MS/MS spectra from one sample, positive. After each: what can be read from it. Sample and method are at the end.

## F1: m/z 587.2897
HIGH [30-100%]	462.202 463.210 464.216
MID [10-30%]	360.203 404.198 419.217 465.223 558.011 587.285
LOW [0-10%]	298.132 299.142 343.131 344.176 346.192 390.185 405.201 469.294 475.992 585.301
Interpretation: Likely formula C33H38N4O6 ([M+H]+, ion C33H39N4O6+). Class: Tetrapyrroles and derivatives. (p = 0.88). tR 4.7 min.
Peaks: 587.285 C33H39N4O6+ (precursor); 469.294 C30H37N4O+ (C3H2O5 lost); 462.202 C26H28N3O5+ (C7H11NO lost); 419.217 C22H31N2O6+ (C11H8N2 lost); 405.201 C21H29N2O6+ (C12H10N2 lost); 390.185 C28H24NO+ (C5H15N3O5 lost); 360.203 C20H28N2O4+•; 346.192 C22H24N3O+; 344.176 C22H22N3O+
Ranked candidates for C33H38N4O6 [M+H]+: 0.12 C=CC1=C(C)C(=O)NC1=CC1=NC(=Cc2[nH]c(CC3NC(=O)C(CC)=C3C)c(C)c2CCC(=O)O)C(CCC(=O)O)=C1C (in silico); 0.88 not listed

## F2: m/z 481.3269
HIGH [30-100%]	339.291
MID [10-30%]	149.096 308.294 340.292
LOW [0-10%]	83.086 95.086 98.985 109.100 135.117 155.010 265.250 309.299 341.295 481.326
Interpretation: Formula candidates: C26H45N2O6+, score 0.18. By mass alone: 149.096 C10H13O+. tR 6.6 min.

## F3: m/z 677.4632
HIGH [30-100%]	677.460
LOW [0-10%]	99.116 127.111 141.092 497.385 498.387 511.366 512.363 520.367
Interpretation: By mass alone: 127.111 C8H15O+, 99.116 C7H15+. tR 9.9 min.

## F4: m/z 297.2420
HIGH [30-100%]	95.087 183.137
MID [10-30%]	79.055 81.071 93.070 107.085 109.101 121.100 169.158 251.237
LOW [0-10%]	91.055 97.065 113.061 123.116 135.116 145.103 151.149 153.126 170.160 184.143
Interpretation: Likely formula C18H32O3 ([M+H]+, ion C18H33O3+). (p = 0.83). tR 7.1 min.
Peaks: 251.237 C17H31O+ (CH2O2 lost); 183.137 C11H19O2+ (C7H14O lost); 169.158 C11H21O+ (C7H12O2 lost); 151.149 C11H19+ (C7H14O3 lost); 135.116 C10H15+ (C8H18O3 lost); 109.101 C8H13+ (C10H20O3 lost); 107.085 C8H11+ (C10H22O3 lost); 97.065 C6H9O+; 93.070 C7H9+; 91.055 C7H7+; 81.071 C6H9+; 79.055 C6H7+

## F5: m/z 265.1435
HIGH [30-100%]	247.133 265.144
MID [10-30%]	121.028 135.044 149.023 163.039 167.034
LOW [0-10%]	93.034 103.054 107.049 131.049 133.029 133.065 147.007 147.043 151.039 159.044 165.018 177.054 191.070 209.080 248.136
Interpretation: [M+H]+ of C15H20O4; a weak lead is 2-hydroxy-5-octanoylbenzoic acid, CCCCCCCC(=O)c1ccc(O)c(C(=O)O)c1 or something close to it. Class: Organooxygen compounds. (p = 0.51). tR 6.2 min.
Peaks: 265.144 C15H21O4+ (precursor); 247.133 C15H19O3+ (H2O lost); 209.080 C11H13O4+ (C4H8 lost); 191.070 C11H11O3+ (C4H10O lost); 177.054 C10H9O3+ (C5H12O lost); 167.034 C8H7O4+ (C7H14 lost); 165.018 C8H5O4+ (C7H16 lost); 163.039 C9H7O3+ (C6H14O lost); 151.039 C8H7O3+ (C7H14O lost); 149.023 C8H5O3+ (C7H16O lost); 147.043 C9H7O2+ (C6H14O2 lost); 135.044 C8H7O2+ (C7H14O2 lost); 133.065 C9H9O+ (C6H12O3 lost); 133.029 C8H5O2+ (C7H16O2 lost); 131.049 C9H7O+ (C6H14O3 lost); 121.028 C7H5O2+ (C8H16O2 lost); 107.049 C7H7O+ (C8H14O3 lost); 103.054 C8H7+ (C7H14O4 lost)
Ranked candidates for C15H20O4 [M+H]+: 0.31 2-hydroxy-5-octanoylbenzoic acid, CCCCCCCC(=O)c1ccc(O)c(C(=O)O)c1; 0.07 2-hydroxy-3-octanoylbenzoic acid, CCCCCCCC(=O)c1cccc(C(=O)O)c1O; 0.04 CCCCCCCC(=O)c1cc(C(=O)O)ccc1O (in silico); 0.58 not listed

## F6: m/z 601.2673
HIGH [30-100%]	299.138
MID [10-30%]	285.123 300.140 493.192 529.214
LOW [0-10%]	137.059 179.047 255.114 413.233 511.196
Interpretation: Likely formula C33H36N4O7 ([M+H]+, ion C33H37N4O7+). Class: Tetrapyrroles and derivatives. (p = 0.90). tR 5.1 min.
Peaks: 511.196 C29H27N4O5+ (C4H10O2 lost); 299.138 C17H19N2O3+; 285.123 C16H17N2O3+; 137.059 C8H9O2+
Ranked candidates for C33H36N4O7 [M+H]+: 0.05 C=CC1=C(C)C(=Cc2[nH]c(Cc3[nH]c(C=C4NC(=O)C(C)=C4C=C)c(C)c3CCC(=O)O)c(CCC(=O)O)c2C)[NH+]([O-])C1=O; 0.04 C=CC1=C(C)C(=Cc2[nH]c(Cc3[nH]c(C4OC45NC(=O)C(C)=C5C=C)c(C)c3CCC(=O)O)c(CCC(=O)O)c2C)NC1=O; 0.04 C=CC1=C(C)C(=Cc2[nH]c(Cc3[nH]c(C=C4NC(=O)C(C)=C4C4CO4)c(C)c3CCC(=O)O)c(CCC(=O)O)c2C)NC1=O (in silico); 0.87 not listed

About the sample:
Species: Mus musculus
Instrument: impact
Sample: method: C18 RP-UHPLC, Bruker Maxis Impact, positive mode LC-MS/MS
